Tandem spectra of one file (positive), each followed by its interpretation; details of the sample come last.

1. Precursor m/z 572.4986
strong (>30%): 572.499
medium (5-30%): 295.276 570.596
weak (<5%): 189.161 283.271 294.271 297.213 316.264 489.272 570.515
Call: The ion is C35H67NNaO3+. This ion alone may not settle the call. Eluted at 643 s.

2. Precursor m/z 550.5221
strong (>30%): 294.278 [C19H36NO+]
medium (5-30%): 295.281 312.287 [C19H38NO2+]
weak (<5%): 282.274 283.260 295.324 300.289 [C18H38NO2+]
Call: Likely the lipid Cer 35:2;O2 (C35H67NO3, [M+H]+). Eluted at 645 s.

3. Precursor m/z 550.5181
strong (>30%): 294.278 [C19H36NO+]
medium (5-30%): 282.284 295.279 312.291 [C19H38NO2+]
weak (<5%): 98.057 110.096 121.098 294.324 296.274 313.292
Call: Likely the lipid Cer 35:2;O2 (C35H67NO3, [M+H]+). This scan alone may not settle the call. Eluted at 646 s.

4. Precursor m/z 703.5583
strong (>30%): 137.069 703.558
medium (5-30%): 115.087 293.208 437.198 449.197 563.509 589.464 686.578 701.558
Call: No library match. No formula scored well. Low-mass fragments fit 115.087 C5H11N2O+. Eluted at 650 s.

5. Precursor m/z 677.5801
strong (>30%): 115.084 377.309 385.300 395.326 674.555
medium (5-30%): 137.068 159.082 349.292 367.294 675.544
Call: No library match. No formula scored well. Eluted at 651 s.

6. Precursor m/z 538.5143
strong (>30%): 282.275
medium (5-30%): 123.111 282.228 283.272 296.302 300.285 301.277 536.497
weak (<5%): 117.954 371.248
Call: The ion is C34H68NO3+. This scan alone may not settle the call. Much of the strong signal is not assigned to this ion. Eluted at 655 s.

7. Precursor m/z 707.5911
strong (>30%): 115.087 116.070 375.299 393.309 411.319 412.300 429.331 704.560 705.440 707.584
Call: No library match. No formula scored well. Low-mass fragments fit 116.070 C5H10NO2+, 115.087 C5H11N2O+. Eluted at 658 s.

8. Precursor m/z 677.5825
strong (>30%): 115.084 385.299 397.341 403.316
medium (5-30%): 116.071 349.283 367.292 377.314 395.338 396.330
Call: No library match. No formula scored well. Low-mass fragments fit 116.071 C5H10NO2+. Eluted at 658 s.

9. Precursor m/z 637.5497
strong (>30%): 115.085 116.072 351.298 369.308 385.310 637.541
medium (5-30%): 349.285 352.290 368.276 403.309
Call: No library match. No formula scored well. Low-mass fragments fit 116.072 C5H10NO2+. Eluted at 660 s.

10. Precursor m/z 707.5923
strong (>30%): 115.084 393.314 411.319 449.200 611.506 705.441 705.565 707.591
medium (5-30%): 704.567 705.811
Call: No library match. No formula scored well. Eluted at 661 s.

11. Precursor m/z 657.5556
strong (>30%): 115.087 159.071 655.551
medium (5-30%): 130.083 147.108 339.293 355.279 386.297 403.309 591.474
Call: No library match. No formula scored well. Low-mass fragments fit 115.087 C5H11N2O+. Eluted at 663 s.

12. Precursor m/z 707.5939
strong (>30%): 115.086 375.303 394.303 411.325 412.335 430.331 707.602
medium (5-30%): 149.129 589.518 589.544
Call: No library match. No formula scored well. Low-mass fragments fit 115.086 C5H11N2O+. Eluted at 665 s.

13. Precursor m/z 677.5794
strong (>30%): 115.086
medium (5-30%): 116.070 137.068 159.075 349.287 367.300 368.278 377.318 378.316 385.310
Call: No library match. No formula scored well. Low-mass fragments fit 116.070 C5H10NO2+, 115.086 C5H11N2O+. Eluted at 668 s.

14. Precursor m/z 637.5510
strong (>30%): 115.086 [C5H11N2O+] 385.312
medium (5-30%): 116.071 [C5H10NO2+] 133.095 351.298 [C21H39N2O2+] 365.313 367.294 [C21H39N2O3+] 369.311 [C21H41N2O3+] 383.327 [C22H43N2O3+] 637.542
Call: Ion C38H73N2O5+, likely [M+H]+ of C38H72N2O5; structure open. Eluted at 668 s.
Structure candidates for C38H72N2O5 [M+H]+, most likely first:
  CCCCCCCC=CCCCCCCCC(=O)OC(CCCCCCCC)CCCCCCC(=O)NC(CCCN)C(=O)O: 0.20
  CCCCCCC=CCCCCCCCC(=O)OC(CCCCCCCC)CCCCCCCC(=O)NC(CCCN)C(=O)O: 0.14
  CCCCCCCCC=CCCCCCCCC(=O)OC(CCCCCCC)CCCCCCC(=O)NC(CCCN)C(=O)O: 0.08
  CCCCCCCCC=CCCCC(CCCCCCCC(=O)NC(CCCN)C(=O)O)OC(=O)CCCCCCCCCC: 0.03
  none of these: 0.55

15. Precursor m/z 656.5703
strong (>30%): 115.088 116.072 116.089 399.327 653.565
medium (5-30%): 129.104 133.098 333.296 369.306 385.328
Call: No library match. No formula scored well. Low-mass fragments fit 115.088 C5H11N2O+. Eluted at 669 s.

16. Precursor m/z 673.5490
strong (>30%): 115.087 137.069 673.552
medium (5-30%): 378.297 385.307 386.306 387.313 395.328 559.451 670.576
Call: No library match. No formula scored well. Low-mass fragments fit 115.087 C5H11N2O+. Eluted at 670 s.

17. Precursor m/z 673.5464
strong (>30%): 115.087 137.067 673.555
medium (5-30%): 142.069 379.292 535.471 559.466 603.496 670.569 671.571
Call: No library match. No formula scored well. Low-mass fragments fit 115.087 C5H11N2O+. Eluted at 671 s.

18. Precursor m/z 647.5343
strong (>30%): 115.085 [C5H11N2O+] 116.070 [C5H10NO2+] 137.068 [C5H10N2NaO+] 351.299 369.313 647.533 [precursor]
medium (5-30%): 141.066 159.077 350.267 352.282
Call: [M+Na]+ of C37H72N2O5; a weak lead is CCCCCCCCCCCCCCCC(=O)OC(CCCCCCCCCCCCC)CC(=O)NC(CCCN)C(=O)O or something close to it. This ion alone may not settle the call. Eluted at 671 s.

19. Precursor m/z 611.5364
strong (>30%): 115.086 [C5H11N2O+] 116.071 [C5H10NO2+] 351.306 355.297 [C20H39N2O3+] 369.306 608.595
medium (5-30%): 319.271 337.281 338.264 611.530 [precursor]
Call: Tentative composition C36H71N2O5+. Eluted at 674 s.
Structure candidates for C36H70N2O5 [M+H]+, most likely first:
  CCCCCCCCCCCCCCCC(=O)OC(CCCCCCC)CCCCCCC(=O)NC(CCCN)C(=O)O: 0.19
  none of these: 0.81

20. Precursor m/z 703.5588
strong (>30%): 137.068 [C5H10N2NaO+] 703.556 [precursor]
medium (5-30%): 115.086 [C5H11N2O+] 437.205 449.203 561.484 589.486 [C37H65O5+] 700.456 700.563 701.588
Call: Tentative composition C40H76N2NaO6+. This ion alone may not settle the call. Eluted at 681 s.

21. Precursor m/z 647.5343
strong (>30%): 115.085 [C5H11N2O+] 137.069 351.298 [C21H39N2O2+] 369.309 [C21H41N2O3+] 397.329 [C24H45O4+] 647.531 [precursor]
medium (5-30%): 116.065 333.278 [C22H37O2+] 387.323 391.299
Call: Tentative composition C39H71N2O5+. Eluted at 683 s.
Structure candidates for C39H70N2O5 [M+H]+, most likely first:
  CCC=CCC=CCC=CCCCCCCCC(=O)OC(CCCCCCCC)CCCCCCC(=O)NC(CCCN)C(=O)O: 0.38
  none of these: 0.62

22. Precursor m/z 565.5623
strong (>30%): 282.277 [C18H36NO+] 283.284 310.311 [C20H40NO+]
medium (5-30%): 111.117 [C8H15+] 281.291 285.292 [C17H37N2O+] 299.299 309.328 [C20H41N2+] 311.317 327.338 [C20H43N2O+]
Call: Likely N-[2-(hexadecanoylamino)ethyl]octadecanamide, CCCCCCCCCCCCCCCCCC(=O)NCCNC(=O)CCCCCCCCCCCCCCC or a close isomer (C36H72N2O2, [M+H]+). Eluted at 687 s.
Structure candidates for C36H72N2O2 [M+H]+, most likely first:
  N-[2-(hexadecanoylamino)ethyl]octadecanamide, CCCCCCCCCCCCCCCCCC(=O)NCCNC(=O)CCCCCCCCCCCCCCC: 0.72
  none of these: 0.28

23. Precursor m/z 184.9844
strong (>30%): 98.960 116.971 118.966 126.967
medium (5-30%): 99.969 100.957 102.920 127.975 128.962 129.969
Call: Reads as inorganic or metal-containing ion. Eluted at 687 s.

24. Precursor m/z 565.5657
strong (>30%): 282.277 [C18H36NO+] 310.309 [C20H40NO+]
medium (5-30%): 281.295 [C18H37N2+] 283.281 299.308 309.318 311.317 327.336 [C20H43N2O+]
weak (<5%): 284.304 312.329
Call: Likely N-[2-(hexadecanoylamino)ethyl]octadecanamide, CCCCCCCCCCCCCCCCCC(=O)NCCNC(=O)CCCCCCCCCCCCCCC or a close isomer (C36H72N2O2, [M+H]+). Eluted at 688 s.
Structure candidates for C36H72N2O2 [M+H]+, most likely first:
  N-[2-(hexadecanoylamino)ethyl]octadecanamide, CCCCCCCCCCCCCCCCCC(=O)NCCNC(=O)CCCCCCCCCCCCCCC: 0.71
  none of these: 0.29

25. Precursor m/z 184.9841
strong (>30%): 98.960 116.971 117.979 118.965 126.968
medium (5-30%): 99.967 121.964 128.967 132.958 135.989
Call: Reads as inorganic or metal-containing ion. Eluted at 689 s.

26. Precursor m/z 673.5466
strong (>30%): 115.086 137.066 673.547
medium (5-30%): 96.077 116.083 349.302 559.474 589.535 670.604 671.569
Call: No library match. No formula scored well. Low-mass fragments fit 115.086 C5H11N2O+. Eluted at 689 s.

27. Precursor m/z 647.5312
strong (>30%): 351.293 369.310 [C21H41N2O3+] 647.529 [precursor]
medium (5-30%): 115.083 137.066 159.068 333.287 352.291 533.472 [C38H61O+] 644.550
Call: Ion C39H71N2O5+, likely [M+H]+ of C39H70N2O5; structure open. This scan alone may not settle the call. Eluted at 689 s.
Structure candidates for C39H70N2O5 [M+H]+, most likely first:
  CCC=CCC=CCC=CCCCCCCCC(=O)OC(CCCCCCCC)CCCCCCC(=O)NC(CCCN)C(=O)O: 0.15
  CCC=CCC=CCC=CCCCCCC(=O)OC(CCCCCCCCC)CCCCCCCC(=O)NC(CCCN)C(=O)O: 0.06
  none of these: 0.79

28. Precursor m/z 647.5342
strong (>30%): 115.083 116.071 [C5H10NO2+] 133.095 137.068 351.304 [C26H39+] 352.288 369.308 [C21H41N2O3+] 387.319 [C21H43N2O4+] 644.539 647.535 [precursor]
Call: Ion C39H71N2O5+, likely [M+H]+ of C39H70N2O5; structure open. Eluted at 694 s.
Structure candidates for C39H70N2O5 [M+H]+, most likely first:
  CCC=CCC=CCC=CCCCCCCCC(=O)OC(CCCCCCCC)CCCCCCC(=O)NC(CCCN)C(=O)O: 0.20
  CCC=CCC=CCC=CCCCCCC(=O)OC(CCCCCCCCC)CCCCCCCC(=O)NC(CCCN)C(=O)O: 0.08
  none of these: 0.72

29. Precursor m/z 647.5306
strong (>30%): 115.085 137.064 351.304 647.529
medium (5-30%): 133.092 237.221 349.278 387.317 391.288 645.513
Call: Tentative composition C39H71N2O5+. This scan alone may not settle the call. Eluted at 694 s.

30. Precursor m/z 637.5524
strong (>30%): 115.086 [C5H11N2O+]
medium (5-30%): 116.070 [C5H10NO2+] 133.098 [C5H13N2O2+] 237.221 [C16H29O+] 333.292 [C21H37N2O+] 351.304 352.284 [C21H38NO3+] 365.316 [C22H41N2O2+] 369.307 385.306 [C21H41N2O4+]
Call: Tentative composition C38H73N2O5+. Eluted at 701 s.
Structure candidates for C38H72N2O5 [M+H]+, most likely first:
  CCCCCCCC=CCCCCCCCC(=O)OC(CCCCCCCC)CCCCCCC(=O)NC(CCCN)C(=O)O: 0.19
  CCCCCCC=CCCCCCCCC(=O)OC(CCCCCCCC)CCCCCCCC(=O)NC(CCCN)C(=O)O: 0.07
  CCCCCCCCC=CCCCCCCCC(=O)OC(CCCCCCC)CCCCCCC(=O)NC(CCCN)C(=O)O: 0.05
  CCCCCCCCC=CCCCC(CCCCCCCC(=O)NC(CCCN)C(=O)O)OC(=O)CCCCCCCCCC: 0.04
  CCCCC=CCCCCCCCC(=O)OC(CCCCCCCCCC)CCCCCCCC(=O)NC(CCCN)C(=O)O: 0.04
  none of these: 0.61

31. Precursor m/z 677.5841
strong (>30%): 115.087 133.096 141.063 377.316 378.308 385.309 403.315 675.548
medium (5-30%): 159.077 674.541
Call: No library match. No formula scored well. Low-mass fragments fit 133.096 C5H13N2O2+, 115.087 C5H11N2O+. Eluted at 704 s.

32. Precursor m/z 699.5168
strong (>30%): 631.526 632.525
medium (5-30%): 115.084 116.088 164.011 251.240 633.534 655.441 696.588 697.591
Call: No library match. No formula scored well. Eluted at 707 s.

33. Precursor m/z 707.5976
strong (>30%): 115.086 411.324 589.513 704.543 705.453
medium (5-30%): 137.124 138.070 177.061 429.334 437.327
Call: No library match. No formula scored well. Low-mass fragments fit 115.086 C5H11N2O+. Eluted at 707 s.

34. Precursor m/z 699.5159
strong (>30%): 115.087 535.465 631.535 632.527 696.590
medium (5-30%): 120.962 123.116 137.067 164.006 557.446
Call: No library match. No formula scored well. Low-mass fragments fit 115.087 C5H11N2O+. Eluted at 708 s.

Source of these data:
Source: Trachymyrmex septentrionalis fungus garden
Acquired on: maXis
Study design: Fungus garden extracts from Trachymyrmex septentrionalis ant colonies were profiled by LC-MS/MS to test an ion identity networking workflow. The design is observational across colonies, with methanol blanks and a standard mix.
Sample: method: reverse phase C18, ESI positive, maXis Q-TOF; material: fungus garden; extract: dichloromethane-methanol 2:1; latitude and longitude as deposited: 34.92 N, 79.35 W
Dataset: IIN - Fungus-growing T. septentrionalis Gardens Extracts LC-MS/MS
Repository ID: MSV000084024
